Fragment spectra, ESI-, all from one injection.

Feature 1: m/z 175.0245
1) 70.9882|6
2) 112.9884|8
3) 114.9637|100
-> Ion formula probably C6H7O6-. Much of the strong signal is not assigned to this ion. Eluted at 984 s. Energy setting: 35.

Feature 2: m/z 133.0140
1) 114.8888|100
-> Ion formula probably C4H5O5-. Much of the strong signal is not assigned to this ion. Eluted at 1003 s. Energy setting: 35.

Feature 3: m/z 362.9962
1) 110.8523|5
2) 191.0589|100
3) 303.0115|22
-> Candidate ion formulas, none certain: C11H11N2O8S2- (score 0.48, explains 64%). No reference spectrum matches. Eluted at 1007 s. Energy setting: 35.

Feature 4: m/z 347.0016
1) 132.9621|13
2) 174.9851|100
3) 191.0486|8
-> Likely inorganic or metal-containing ion. Eluted at 1008 s. Energy setting: 35.

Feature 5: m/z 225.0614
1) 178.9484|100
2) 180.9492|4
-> Ion formula probably C7H13O8-. Much of the strong signal is not assigned to this ion. Eluted at 1015 s. Energy setting: 35.

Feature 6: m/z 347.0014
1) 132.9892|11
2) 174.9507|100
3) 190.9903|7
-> Likely inorganic or metal-containing ion. This scan alone may not settle the call. Eluted at 1017 s. Energy setting: 35.

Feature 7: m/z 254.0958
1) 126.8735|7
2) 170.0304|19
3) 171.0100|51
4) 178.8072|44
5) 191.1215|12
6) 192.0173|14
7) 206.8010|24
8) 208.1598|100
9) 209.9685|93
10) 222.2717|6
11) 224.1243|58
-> Ion formula probably C9H17O8-. The selected precursor is its M+1 isotope peak. Eluted at 1029 s. Energy setting: 35.

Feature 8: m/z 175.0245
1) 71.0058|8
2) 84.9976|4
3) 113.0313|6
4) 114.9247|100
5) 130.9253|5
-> Ion formula probably C6H7O6-. Much of the strong signal is not assigned to this ion. Eluted at 1044 s. Energy setting: 35.

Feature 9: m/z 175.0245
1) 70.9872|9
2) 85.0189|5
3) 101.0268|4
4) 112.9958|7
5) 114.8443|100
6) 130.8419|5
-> Ion formula probably C6H7O6-. Much of the strong signal is not assigned to this ion. Eluted at 1047 s. Energy setting: 35.

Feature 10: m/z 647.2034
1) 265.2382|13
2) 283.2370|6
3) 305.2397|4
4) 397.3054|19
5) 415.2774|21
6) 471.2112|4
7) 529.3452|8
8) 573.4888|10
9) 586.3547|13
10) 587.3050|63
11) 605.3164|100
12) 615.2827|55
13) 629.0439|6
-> Ion formula probably C24H39O20-. Much of the strong signal is not assigned to this ion. Eluted at 1051 s. Energy setting: 35.

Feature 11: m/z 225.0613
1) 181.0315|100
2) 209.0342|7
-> Ion formula probably C7H13O8-. Much of the strong signal is not assigned to this ion. Eluted at 1052 s. Energy setting: 35.

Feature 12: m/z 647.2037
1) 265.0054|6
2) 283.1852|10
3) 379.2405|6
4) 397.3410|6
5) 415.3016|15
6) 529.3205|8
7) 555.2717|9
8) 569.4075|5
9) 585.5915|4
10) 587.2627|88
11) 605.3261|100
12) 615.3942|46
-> Ion formula probably C24H39O20-. Much of the strong signal is not assigned to this ion. Eluted at 1057 s. Energy setting: 35.

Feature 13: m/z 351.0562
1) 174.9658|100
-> Likely inorganic or metal-containing ion. Eluted at 1061 s. Energy setting: 35.

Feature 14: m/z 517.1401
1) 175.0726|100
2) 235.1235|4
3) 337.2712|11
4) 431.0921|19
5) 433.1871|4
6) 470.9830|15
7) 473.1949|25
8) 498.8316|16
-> Candidate ion formulas, none certain: C31H21N2O6- (score 0.38, explains 48%). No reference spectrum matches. Eluted at 1075 s. Energy setting: 35.

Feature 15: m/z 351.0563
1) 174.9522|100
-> Likely inorganic or metal-containing ion. Eluted at 1093 s. Energy setting: 35.

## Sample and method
Listed for the study as a whole: Petroselinum crispum, blank sample
Mass spectrometer: LTQ-FT (Thermo Fisher Scientific)
Sample metadata: organism: Petroselinum crispum; cultivar: Paramount; treatment: cultivation shelf grown, 34S labeled
Data set: LC-MS analysis of parsley
